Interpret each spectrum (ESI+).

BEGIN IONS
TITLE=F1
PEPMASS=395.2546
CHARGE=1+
84.0809 100 C5H10N+
87.1221 3
112.0759 3
230.1544 5 C15H20NO+
231.2045 4
232.1692 9 C15H22NO+
305.7960 4
311.8172 4
313.2272 10 C20H29N2O+
331.2395 6
341.2209 4
359.2333 47 C21H31N2O3+
377.2429 35 C21H33N2O4+
386.0238 3
END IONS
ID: Ion formula probably C21H35N2O5+. RT 3.4 min.

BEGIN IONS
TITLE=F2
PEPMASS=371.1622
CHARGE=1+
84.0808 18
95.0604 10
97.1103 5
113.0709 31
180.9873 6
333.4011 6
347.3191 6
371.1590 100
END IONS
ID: By mass alone: 113.0709 C5H9N2O+, 95.0604 C5H7N2+, 84.0808 C5H10N+. No formula scored well. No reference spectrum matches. RT 3.4 min.

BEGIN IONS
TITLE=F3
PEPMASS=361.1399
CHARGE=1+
148.0730 14
204.0631 100
227.1184 12 C14H15N2O+
241.0987 5
251.0783 7
255.1124 29 C15H15N2O2+
273.1239 65 C15H17N2O3+
283.1081 24 C16H15N2O3+
301.1189 37 C16H17N2O4+
313.0086 7
315.1279 7
333.1445 15 C17H21N2O5+
343.1281 12 C18H19N2O5+
361.1395 15 C18H21N2O6+ precursor
END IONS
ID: C18H21N2O6+; most likely C18H20N2O6 as [M+H]+. No structure assigned. RT 3.4 min.

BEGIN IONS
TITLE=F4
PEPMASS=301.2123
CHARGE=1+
81.0336 6 C5H5O+
81.0448 4 C4H5N2+
83.0855 3 C6H11+
147.1168 4 C11H15+
157.1008 4 C12H13+
175.1117 4 C12H15O+
182.1538 6 C11H20NO+
191.1544 4 C12H19N2+
192.1386 5 C12H18NO+
193.1217 19 C12H17O2+
210.1490 8 C12H20NO2+
211.1323 3 C12H19O3+
212.1639 3 C12H22NO2+
219.1492 20 C13H19N2O+
239.1737 4
265.1910 12 C15H25N2O2+
283.2015 43 C15H27N2O3+
301.2120 100 C15H29N2O4+ precursor
END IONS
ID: The ion is C15H29N2O4+. A better scan would help confirm this. RT 3.4 min.
Possible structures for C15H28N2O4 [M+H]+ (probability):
- 6-amino-2-(9-oxononanoylamino)hexanoic acid, NCCCCC(NC(=O)CCCCCCCC=O)C(=O)O: 0.12
- 6-amino-2-(8-oxononanoylamino)hexanoic acid, CC(=O)CCCCCCC(=O)NC(CCCCN)C(=O)O: 0.07
- something else: 0.81

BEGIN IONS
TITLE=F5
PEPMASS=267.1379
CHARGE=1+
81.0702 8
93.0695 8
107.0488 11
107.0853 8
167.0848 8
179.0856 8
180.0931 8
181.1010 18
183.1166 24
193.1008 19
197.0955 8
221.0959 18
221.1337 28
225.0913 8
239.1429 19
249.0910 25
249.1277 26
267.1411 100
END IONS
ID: Mass differences fit H2O to 249.1277, CO to 239.1429, CH2O2 to 221.1337, C2H6O to 221.0959. By mass alone: 107.0853 C8H11+, 107.0488 C7H7O+, 93.0695 C7H9+, 81.0702 C6H9+. No formula scored well. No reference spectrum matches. RT 3.5 min.

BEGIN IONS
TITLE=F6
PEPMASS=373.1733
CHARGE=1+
56.0803 1
70.0654 1
146.0575 4 C7H9NNaO+
147.1168 3 C11H15+
157.1006 2
203.0552 3
204.0630 49 C9H11NNaO3+
206.0422 16 C8H9NNaO4+
232.0946 3 C11H15NNaO3+
235.0823 2
253.1953 8
257.9662 2
260.2398 2
271.2060 14
289.2175 3
327.1320 4 C16H20N2NaO4+
373.1732 100 C18H26N2NaO5+ precursor
END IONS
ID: Ion formula probably C18H26N2NaO5+. A better scan would help confirm this. RT 3.5 min.

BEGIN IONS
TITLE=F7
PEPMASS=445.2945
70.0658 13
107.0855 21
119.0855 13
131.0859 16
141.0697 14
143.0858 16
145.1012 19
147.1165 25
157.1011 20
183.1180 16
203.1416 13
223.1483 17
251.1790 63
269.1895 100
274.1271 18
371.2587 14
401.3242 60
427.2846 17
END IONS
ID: Mass differences fit H2O to 427.2846. By mass alone: 157.1011 C12H13+, 147.1165 C11H15+, 145.1012 C11H13+, 143.0858 C11H11+, 141.0697 C11H9+, 131.0859 C10H11+, 119.0855 C9H11+, 107.0855 C8H11+. No formula scored well. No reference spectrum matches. RT 3.5 min.

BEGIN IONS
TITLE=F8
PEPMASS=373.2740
75.9291 4
79.9250 5
81.0698 5 C6H9+
107.0854 6 C8H11+
136.0757 9
147.1165 7 C11H15+
159.1174 8 C12H15+
164.9755 6
173.1324 11 C13H17+
181.8609 5
189.1217 5
232.0938 8
253.1947 72 C19H25+
264.2747 4
271.2051 100 C19H27O+
280.9941 5
289.2159 11 C19H29O2+
373.2720 19 C24H37O3+ precursor
END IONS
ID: C24H37O3+; most likely C24H36O3 as [M+H]+. No structure assigned. RT 3.5 min.
Possible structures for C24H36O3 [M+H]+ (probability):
- CC12CCC3C(CC=C4CC(OC5CCCCO5)CCC43C)C1CCC2=O: 0.13
- CC12CCC3C(CC=C4CC(OC5CCCCO5)CCC43C)C1CC=C2O: 0.07
- CC12CCC3C(C=CC45CC(O)CCC34C5)C1CCC2OC1CCCCO1: 0.06
- CC(C)(C)C(=O)OC1CCC2(C)C(=CCC3C4CCC(=O)C4(C)CCC32)C1: 0.04
- something else: 0.70

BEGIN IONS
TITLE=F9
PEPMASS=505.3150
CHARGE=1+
145.1006 11 C11H13+
147.1167 10 C11H15+
159.1164 9 C12H15+
161.1322 9 C12H17+
173.1322 17 C13H17+
185.1319 15 C14H17+
187.1489 14 C14H19+
191.1424 9 C13H19O+
203.1434 11 C14H19O+
207.1378 10 C13H19O2+
219.1383 8 C14H19O2+
233.1535 18 C15H21O2+
249.1480 12 C15H21O3+
279.1604 11
423.2898 8 C28H39O3+
469.2943 10 C29H41O5+
487.3039 10 C29H43O6+
505.3135 100 C29H45O7+ precursor
END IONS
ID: C29H45O7+; most likely C29H44O7 as [M+H]+. No structure assigned. RT 3.5 min.

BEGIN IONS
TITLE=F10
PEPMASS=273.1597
86.0965 100 C5H12N+
106.0649 1
148.0755 55 C9H10NO+
149.0833 2
160.1331 54
199.1801 6
231.1492 2
255.2112 3
273.1597 5 C16H21N2O2+ precursor
END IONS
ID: The ion is C16H21N2O2+. Likely class: Carboxylic acids and derivatives. A better scan would help confirm this. RT 3.6 min.

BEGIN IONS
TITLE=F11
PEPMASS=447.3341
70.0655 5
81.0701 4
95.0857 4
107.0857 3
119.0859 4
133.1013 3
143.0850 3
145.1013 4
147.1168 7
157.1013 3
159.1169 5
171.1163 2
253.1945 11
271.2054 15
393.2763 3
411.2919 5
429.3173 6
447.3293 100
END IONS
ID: By mass alone: 171.1163 C13H15+, 159.1169 C12H15+, 157.1013 C12H13+, 147.1168 C11H15+, 145.1013 C11H13+, 143.0850 C11H11+, 133.1013 C10H13+, 119.0859 C9H11+, 107.0857 C8H11+, 95.0857 C7H11+, 81.0701 C6H9+, 70.0655 C4H8N+. No formula scored well. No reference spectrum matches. RT 3.6 min.

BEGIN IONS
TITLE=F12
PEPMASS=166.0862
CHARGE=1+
84.9596 16
106.0650 23 C7H8N+
107.0728 5 C7H9N+•
120.0805 8 C8H10N+
120.0885 3
124.0865 3
138.0544 13 C7H8NO2+
138.0915 4 C8H12NO+
142.9663 5
148.0750 3 C9H10NO+
149.0453 4
166.0860 100 C9H12NO2+ precursor
END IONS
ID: C9H12NO2+; most likely C9H11NO2 as [M+H]+. No structure assigned. RT 3.6 min.
Possible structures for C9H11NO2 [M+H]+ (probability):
- 3-(4-Aminophenyl)propionic acid, Nc1ccc(CCC(=O)O)cc1: 0.42
- 3-(3-aminophenyl)propanoic acid, Nc1cccc(CCC(=O)O)c1: 0.03
- something else: 0.55

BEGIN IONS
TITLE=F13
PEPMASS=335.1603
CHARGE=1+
81.0701 5 C6H9+
95.0856 6 C7H11+
109.0646 4 C7H9O+
115.0576 4
138.0914 9 C8H12NO+
148.0754 12 C9H10NO+
164.0731 5
166.0862 24 C9H12NO2+
190.0856 5 C11H12NO2+
207.1130 8 C11H15N2O2+
210.1134 7
216.1252 5
217.1324 5 C13H17N2O+
229.1337 13 C14H17N2O+
257.1282 100 C15H17N2O2+
285.1232 11 C16H17N2O3+
303.1336 40 C16H19N2O4+
317.1497 5 C17H21N2O4+
END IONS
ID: C17H23N2O5+; most likely C17H22N2O5 as [M+H]+. No structure assigned. A better scan would help confirm this. RT 3.6 min.

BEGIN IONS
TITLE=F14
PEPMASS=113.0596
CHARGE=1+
55.0183 100 C3H3O+
71.0495 1
71.9297 2
71.9405 1
72.9373 14
90.9476 7
96.0807 2
108.9582 1
113.0596 12 C6H9O2+ precursor
END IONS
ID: The ion is C6H9O2+. A better scan would help confirm this. RT 3.6 min.
Possible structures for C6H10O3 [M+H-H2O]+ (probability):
- 2-hydroxypropyl prop-2-enoate, C=CC(=O)OCC(C)O: 0.08
- 3-hydroxypropyl prop-2-enoate, C=CC(=O)OCCCO: 0.03
- something else: 0.89

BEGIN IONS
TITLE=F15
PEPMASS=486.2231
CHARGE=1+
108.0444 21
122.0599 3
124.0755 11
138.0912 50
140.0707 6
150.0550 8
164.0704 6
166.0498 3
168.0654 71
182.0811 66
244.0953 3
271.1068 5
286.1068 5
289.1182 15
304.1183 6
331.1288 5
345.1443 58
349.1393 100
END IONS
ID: Candidate ion formulas, none certain: C25H32N3O7+ 0.51. The first would be C25H31N3O7 as [M+H]+. Assuming C25H32N3O7+: main product ions: 349.1393 C17H21N2O6+, 345.1443 C18H21N2O5+, 331.1288 C17H19N2O5+, 304.1183 C16H18NO5+, 289.1182 C15H17N2O4+, 286.1068 C16H16NO4+, 271.1068 C15H15N2O3+, 182.0811 C9H12NO3+, 168.0654 C8H10NO3+, 164.0704 C9H10NO2+, 150.0550 C8H8NO2+, 140.0707 C7H10NO2+, 138.0912 C8H12NO+, 124.0755 C7H10NO+, 108.0444 C6H6NO+. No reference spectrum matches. RT 3.6 min.

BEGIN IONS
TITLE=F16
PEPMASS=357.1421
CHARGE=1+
84.0809 7 C5H10N+
112.1123 3
128.9705 3
154.8358 3
163.7936 4
226.9204 3
275.2060 4
281.1259 43 C15H18N2NaO2+
299.1381 6 C17H19N2O3+
325.1154 100 C16H18N2NaO4+
341.8771 4
357.1438 34 C17H22N2NaO5+ precursor
END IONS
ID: C17H22N2NaO5+; most likely C17H22N2O5 as [M+Na]+. No structure assigned. RT 3.6 min.

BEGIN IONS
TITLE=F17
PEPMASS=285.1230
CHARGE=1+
98.0965 13 C6H12N+
112.1122 14
143.0852 7 C11H11+
147.0440 8 C9H7O2+
148.0473 8
155.0853 7 C12H11+
169.1012 8 C13H13+
172.1329 10
183.1168 8 C14H15+
211.1475 18
215.0814 10 C12H11N2O2+
229.0975 8 C13H13N2O2+
239.1783 14
243.1133 39 C14H15N2O2+
257.1279 40 C15H17N2O2+
257.1890 12
267.1737 19
285.1232 100 C16H17N2O3+ precursor
END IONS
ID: The ion is C16H17N2O3+. A better scan would help confirm this. RT 3.6 min.

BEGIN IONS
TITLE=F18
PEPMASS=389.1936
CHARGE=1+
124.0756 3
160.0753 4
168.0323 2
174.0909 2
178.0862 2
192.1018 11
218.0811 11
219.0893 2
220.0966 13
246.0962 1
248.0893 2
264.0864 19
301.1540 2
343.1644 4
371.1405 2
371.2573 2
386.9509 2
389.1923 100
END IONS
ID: Ion formula probably C20H30NaO6+. A better scan would help confirm this. RT 3.6 min.

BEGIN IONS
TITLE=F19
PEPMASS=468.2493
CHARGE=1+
63.9260 1
71.9644 1
86.0122 2
88.9471 2
110.0713 27 C5H8N3+
121.0884 4
139.8670 2
156.0767 41 C6H10N3O2+
225.1382 3
235.9447 2
271.1431 4 C16H19N2O2+
283.1436 2
285.1594 17 C17H21N2O2+
343.1641 19 C19H23N2O4+
344.1730 100 C19H24N2O4+•
345.1795 2
468.2476 30 C26H34N3O5+ precursor
END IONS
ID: Ion formula probably C26H34N3O5+. This ion alone may not settle the call. RT 3.7 min.

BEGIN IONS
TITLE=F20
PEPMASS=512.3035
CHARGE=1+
58.9995 1
96.0808 2
110.0707 2
121.9782 2
122.0595 1
388.1638 2
414.3360 100 C27H44NO2+
432.3465 23 C27H46NO3+
512.3029 59 C27H46NO6S+ precursor
END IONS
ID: Ion formula probably C27H46NO6S+. Likely class: Steroids and steroid derivatives. RT 3.7 min.

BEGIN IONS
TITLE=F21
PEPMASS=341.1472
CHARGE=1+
52.0647 2
81.0700 3 C6H9+
101.8977 2
147.0656 5 C6H11O4+
198.9229 2
217.0499 3 C12H9O4+
217.0709 59 C10H12NNaO3+•
293.1766 3
298.2002 3
341.1476 100 C17H22N2NaO4+ precursor
END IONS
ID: Ion formula probably C17H22N2NaO4+. RT 3.7 min.

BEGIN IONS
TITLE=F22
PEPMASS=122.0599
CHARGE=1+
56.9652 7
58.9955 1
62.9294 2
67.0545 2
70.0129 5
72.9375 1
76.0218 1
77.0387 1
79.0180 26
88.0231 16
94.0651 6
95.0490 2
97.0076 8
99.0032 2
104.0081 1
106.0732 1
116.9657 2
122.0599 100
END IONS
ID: Ion formula probably C7H8NO+. RT 3.7 min.

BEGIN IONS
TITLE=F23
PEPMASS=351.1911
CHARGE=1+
84.0805 2
124.0756 13 C7H10NO+
126.0231 2
136.0755 12 C8H10NO+
137.0456 14
159.1167 2
164.0704 100 C9H10NO2+
182.0810 79 C9H12NO3+
226.0531 17
232.1201 6
233.1279 5 C13H17N2O2+
291.1316 4
END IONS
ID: Ion formula probably C18H27N2O5+. This ion alone may not settle the call. RT 3.7 min.

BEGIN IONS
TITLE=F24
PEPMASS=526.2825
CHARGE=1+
70.0653 10 C4H8N+
109.1013 3
114.0913 6 C6H12NO+
121.1011 2
124.1119 4 C8H14N+
126.1276 7 C8H16N+
143.0855 4
147.1164 2
167.8426 2
171.0809 4
209.1787 2
239.1779 2
267.1738 5 C19H23O+
285.1842 4
410.3056 15
428.3153 100 C27H42NO3+
446.3255 31 C27H44NO4+
526.2822 48 C27H44NO7S+ precursor
END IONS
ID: Ion formula probably C27H44NO7S+. RT 3.7 min.

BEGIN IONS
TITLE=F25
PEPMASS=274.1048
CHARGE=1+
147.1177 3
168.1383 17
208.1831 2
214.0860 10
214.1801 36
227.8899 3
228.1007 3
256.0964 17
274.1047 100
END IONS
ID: The ion is C13H17NNaO4+. This ion alone may not settle the call. RT 3.7 min.

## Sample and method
Source given for the study: environmental samples
MS platform: Q Exactive
Run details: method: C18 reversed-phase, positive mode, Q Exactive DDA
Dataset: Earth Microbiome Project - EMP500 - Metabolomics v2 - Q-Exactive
